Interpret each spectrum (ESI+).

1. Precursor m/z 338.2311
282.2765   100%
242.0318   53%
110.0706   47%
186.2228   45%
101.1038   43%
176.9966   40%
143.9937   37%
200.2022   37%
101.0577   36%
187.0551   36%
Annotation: Best ion formula, uncertain: C19H32NO4+. Another ion of the same compound would help confirm this. Much of the strong signal is not assigned to this ion. It comes off at 9.6 min.

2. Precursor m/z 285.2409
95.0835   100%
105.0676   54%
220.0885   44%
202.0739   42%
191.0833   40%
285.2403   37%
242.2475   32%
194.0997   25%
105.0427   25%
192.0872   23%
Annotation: Best ion formula, uncertain: C17H33O3+. It comes off at 11.4 min.

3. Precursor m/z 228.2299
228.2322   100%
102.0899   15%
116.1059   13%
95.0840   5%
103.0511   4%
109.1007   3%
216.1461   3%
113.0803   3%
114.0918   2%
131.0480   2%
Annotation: Ion formula C14H30NO+; adduct and structure open. This scan alone may not settle the call. It comes off at 10.9 min.

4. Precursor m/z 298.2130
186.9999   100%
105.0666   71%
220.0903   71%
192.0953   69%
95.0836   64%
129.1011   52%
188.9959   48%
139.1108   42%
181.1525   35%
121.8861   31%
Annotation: Ion formula C18H29NNaO+; adduct and structure open. Another ion of the same compound would help confirm this. Much of the strong signal is not assigned to this ion. It comes off at 10.6 min.

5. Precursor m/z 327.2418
144.0796   100% = C10H10N+
95.0848   25% = C7H11+
105.0679   16% = C8H9+
117.0551   11%
123.1147   10% = C9H15+
145.0879   10%
148.0754   10% = C9H10NO+
130.0644   10% = C9H8N+
121.1008   8% = C9H13+
160.0719   8%
Annotation: Best ion formula, uncertain: C21H31N2O+. Likely class: Indoles and derivatives. (p = 0.58). It comes off at 10.2 min.

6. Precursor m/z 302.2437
105.0680   100% = C8H9+
121.0998   26% = C9H13+
122.0958   20% = C8H12N+
135.1159   19% = C10H15+
97.0998   15% = C7H13+
302.2463   14% = precursor
106.0714   13%
97.0625   11% = C6H9O+
95.0839   10% = C7H11+
191.1786   9% = C14H23+
Annotation: Ion formula C20H32NO+; adduct and structure open. Likely class: Fatty Acyls. This scan alone may not settle the call. (p = 0.95). It comes off at 9.4 min.

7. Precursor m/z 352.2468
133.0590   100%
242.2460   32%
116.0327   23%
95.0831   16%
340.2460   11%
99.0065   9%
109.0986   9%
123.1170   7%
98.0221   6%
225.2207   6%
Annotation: Best ion formula, uncertain: C20H34NO4+. This scan alone may not settle the call. Much of the strong signal is not assigned to this ion. It comes off at 10.2 min.

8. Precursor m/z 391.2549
391.2573   100% = precursor
155.0418   49%
165.0562   33%
227.0938   27%
283.1521   20%
374.2301   18% = C20H33NNaO4+ (NH3 lost)
121.0294   13%
277.1809   11%
133.0842   11%
141.1129   10%
Annotation: Likely formula C20H36N2O4 ([M+Na]+, ion C20H36N2NaO4+). Likely class: Carboxylic acids and derivatives. Another ion of the same compound would help confirm this. (p = 0.86). It comes off at 10.2 min.

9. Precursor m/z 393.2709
155.0411   100% = C4H8N2NaO3+
393.2712   94% = precursor
149.0222   57% = C8H5O3+
324.2268   25%
138.0139   21% = C4H5NNaO3+
119.0854   21% = C9H11+
167.1425   21% = C11H19O+
376.2431   19% = C20H35NNaO4+ (NH3 lost)
344.1785   18%
144.0809   18% = C10H10N+
Annotation: [M+Na]+ of C20H38N2O4; a weak lead is 4-amino-2-(hexadecanoylamino)-4-oxobutanoic acid, CCCCCCCCCCCCCCCC(=O)NC(CC(N)=O)C(=O)O or something close to it. This scan alone may not settle the call. (p = 0.66). It comes off at 11.1 min.
Possible structures for C20H38N2O4 [M+Na]+ (probability): 4-amino-2-(hexadecanoylamino)-4-oxobutanoic acid, CCCCCCCCCCCCCCCC(=O)NC(CC(N)=O)C(=O)O, p=0.32; 4-amino-3-(hexadecanoylamino)-4-oxobutanoic acid, CCCCCCCCCCCCCCCC(=O)NC(CC(=O)O)C(N)=O, p=0.04; not listed, p=0.64

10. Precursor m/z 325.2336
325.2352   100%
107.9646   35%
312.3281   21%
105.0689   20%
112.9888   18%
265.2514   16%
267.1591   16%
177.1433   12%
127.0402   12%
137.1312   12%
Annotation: Best ion formula, uncertain: C17H34NaO4+. Another ion of the same compound would help confirm this. It comes off at 11.4 min.

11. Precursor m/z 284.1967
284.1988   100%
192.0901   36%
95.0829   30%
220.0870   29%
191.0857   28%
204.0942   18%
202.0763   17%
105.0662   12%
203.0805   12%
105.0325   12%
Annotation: Ion formula C17H27NNaO+; adduct and structure open. Another ion of the same compound would help confirm this. It comes off at 9.8 min.

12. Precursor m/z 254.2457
97.0995   100% = C7H13+
114.0904   84% = C6H12NO+
95.0842   68% = C7H11+
111.0801   65% = C7H11O+
100.0734   58% = C5H10NO+
149.1299   57%
107.0863   50% = C8H11+
97.0639   45% = C6H9O+
135.1140   45% = C10H15+
163.1476   36%
Annotation: A weak lead: FA 16:1 amide, C16H31NO, [M+H]+. (p = 0.58). It comes off at 11.2 min.

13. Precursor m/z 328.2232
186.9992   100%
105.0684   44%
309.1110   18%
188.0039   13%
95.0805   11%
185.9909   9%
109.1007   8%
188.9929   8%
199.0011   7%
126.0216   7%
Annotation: Ion formula C19H31NNaO2+; adduct and structure open. Another ion of the same compound would help confirm this. Much of the strong signal is not assigned to this ion. It comes off at 9.7 min.

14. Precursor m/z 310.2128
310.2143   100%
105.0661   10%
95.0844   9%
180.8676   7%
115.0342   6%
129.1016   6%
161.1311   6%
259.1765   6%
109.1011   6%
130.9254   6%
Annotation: Ion formula C19H29NNaO+; adduct and structure open. Another ion of the same compound would help confirm this. It comes off at 10.6 min.

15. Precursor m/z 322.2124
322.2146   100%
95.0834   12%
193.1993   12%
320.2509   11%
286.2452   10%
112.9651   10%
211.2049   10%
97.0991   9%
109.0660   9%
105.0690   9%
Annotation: Ion formula C20H29NNaO+; adduct and structure open. Another ion of the same compound would help confirm this. It comes off at 11.2 min.

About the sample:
Organism: Xenorhabdus
Mass spectrometer: impact
Preparation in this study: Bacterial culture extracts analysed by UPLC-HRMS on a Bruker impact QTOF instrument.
Data set: Xenorhabdus Photorhabdus GoetheUni
